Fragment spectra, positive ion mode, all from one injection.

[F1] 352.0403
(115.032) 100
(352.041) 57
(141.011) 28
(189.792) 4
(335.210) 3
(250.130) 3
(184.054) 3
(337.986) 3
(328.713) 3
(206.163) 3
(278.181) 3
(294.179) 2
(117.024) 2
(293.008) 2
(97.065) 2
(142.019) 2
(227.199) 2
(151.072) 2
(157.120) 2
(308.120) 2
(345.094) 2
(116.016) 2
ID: Tentatively Meloxicam, Cc1cnc(NC(=O)C2=C(O)c3ccccc3S(=O)(=O)N2C)s1 (C14H13N3O4S2, [M+H]+). Class: Benzothiazines. This scan alone may not settle the call. Retention 4.7 min.
Ranked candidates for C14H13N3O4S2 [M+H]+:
- 0.75 Meloxicam, Cc1cnc(NC(=O)C2=C(O)c3ccccc3S(=O)(=O)N2C)s1
- 0.25 something else
Peak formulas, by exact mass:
- 115.032: C4H7N2S+
- 141.011: C5H5N2OS+
- 352.041: precursor

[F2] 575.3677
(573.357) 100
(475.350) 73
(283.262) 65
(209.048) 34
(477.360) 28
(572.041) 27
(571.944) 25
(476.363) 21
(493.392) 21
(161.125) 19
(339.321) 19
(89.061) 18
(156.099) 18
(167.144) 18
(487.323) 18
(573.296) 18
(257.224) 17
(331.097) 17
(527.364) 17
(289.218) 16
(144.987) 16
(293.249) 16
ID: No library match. Formula: undetermined. Neutral losses: CH4S to 527.364. Small ions: 167.144 C11H19O+, 89.061 C4H9O2+. Retention 9.3 min.

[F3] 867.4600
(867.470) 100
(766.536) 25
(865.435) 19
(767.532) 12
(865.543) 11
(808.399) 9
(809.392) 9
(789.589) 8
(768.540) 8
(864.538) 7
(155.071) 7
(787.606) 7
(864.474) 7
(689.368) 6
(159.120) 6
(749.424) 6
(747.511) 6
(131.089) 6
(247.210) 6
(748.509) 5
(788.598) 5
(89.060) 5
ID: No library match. Formula: undetermined. Small ions: 155.071 C8H11O3+, 89.060 C4H9O2+. Retention 6.2 min.

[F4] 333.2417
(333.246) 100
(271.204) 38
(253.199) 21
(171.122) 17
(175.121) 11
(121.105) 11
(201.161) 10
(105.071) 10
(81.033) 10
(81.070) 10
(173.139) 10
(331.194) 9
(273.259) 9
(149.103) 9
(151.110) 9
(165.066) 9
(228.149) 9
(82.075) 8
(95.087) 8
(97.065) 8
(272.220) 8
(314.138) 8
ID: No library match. Formula: undetermined. Small ions: 105.071 C8H9+, 97.065 C6H9O+, 81.070 C6H9+. Retention 4.5 min.

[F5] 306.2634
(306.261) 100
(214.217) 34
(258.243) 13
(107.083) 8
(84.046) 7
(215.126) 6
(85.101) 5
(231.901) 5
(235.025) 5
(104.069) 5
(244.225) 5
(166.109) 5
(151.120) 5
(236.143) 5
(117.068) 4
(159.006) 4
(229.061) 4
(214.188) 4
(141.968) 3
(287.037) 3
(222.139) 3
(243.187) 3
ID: Best ion formula, uncertain: C16H36NO4+. This ion alone may not settle the call. Retention 4.5 min.

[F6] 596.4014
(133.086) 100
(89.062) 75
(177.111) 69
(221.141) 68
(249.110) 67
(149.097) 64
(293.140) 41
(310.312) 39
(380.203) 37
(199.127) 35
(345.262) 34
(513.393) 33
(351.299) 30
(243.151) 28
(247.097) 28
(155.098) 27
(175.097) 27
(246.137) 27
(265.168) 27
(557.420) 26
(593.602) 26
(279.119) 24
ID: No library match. Formula: undetermined. Small ions: 133.086 C6H13O3+. Retention 9.1 min.

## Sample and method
Organism: Homo sapiens
Mass spectrometer: maXis
Study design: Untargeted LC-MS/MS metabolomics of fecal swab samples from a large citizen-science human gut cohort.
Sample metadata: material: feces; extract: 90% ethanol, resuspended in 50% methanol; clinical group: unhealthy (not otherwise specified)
Dataset: AmericanGut3K dataset
